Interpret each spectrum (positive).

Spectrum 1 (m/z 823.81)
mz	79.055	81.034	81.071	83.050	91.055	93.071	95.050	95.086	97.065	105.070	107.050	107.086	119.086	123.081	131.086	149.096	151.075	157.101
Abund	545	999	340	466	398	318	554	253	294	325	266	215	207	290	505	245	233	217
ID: By mass alone: 157.101 C12H13+, 131.086 C10H11+, 123.081 C8H11O+, 119.086 C9H11+, 107.086 C8H11+, 107.050 C7H7O+, 105.070 C8H9+, 97.065 C6H9O+, 95.086 C7H11+, 95.050 C6H7O+, 93.071 C7H9+, 91.055 C7H7+, 83.050 C5H7O+, 81.071 C6H9+, 81.034 C5H5O+, 79.055 C6H7+. Commonly read as 91.055 (benzyl or tropylium), though other structures fit. Elutes at 4.4 min.

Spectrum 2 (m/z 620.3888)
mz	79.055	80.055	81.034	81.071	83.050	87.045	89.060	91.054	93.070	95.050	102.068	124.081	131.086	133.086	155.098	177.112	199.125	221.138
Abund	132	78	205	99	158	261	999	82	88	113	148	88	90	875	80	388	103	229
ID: By mass alone: 131.086 C10H11+, 95.050 C6H7O+, 93.070 C7H9+, 91.054 C7H7+, 89.060 C4H9O2+, 87.045 C4H7O2+, 83.050 C5H7O+, 81.071 C6H9+, 81.034 C5H5O+, 79.055 C6H7+. Commonly read as 89.060 (polyethylene glycol unit), though other structures fit. Elutes at 4.4 min.

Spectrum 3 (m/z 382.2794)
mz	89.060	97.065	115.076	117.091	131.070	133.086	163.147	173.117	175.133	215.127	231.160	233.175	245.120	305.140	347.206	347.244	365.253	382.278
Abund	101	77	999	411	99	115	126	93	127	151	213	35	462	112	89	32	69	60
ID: By mass alone: 117.091 C6H13O2+, 115.076 C6H11O2+, 97.065 C6H9O+, 89.060 C4H9O2+. Elutes at 4.4 min.

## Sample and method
Organism: Homo sapiens
Acquired on: Q Exactive
Study design: Fecal samples from participants of a citizen-science gut microbiome project (American Gut and UK gut) were analysed by mass spectrometry.
Material: feces
Method: Q Exactive
Study: AMG SeedGrant
Accession: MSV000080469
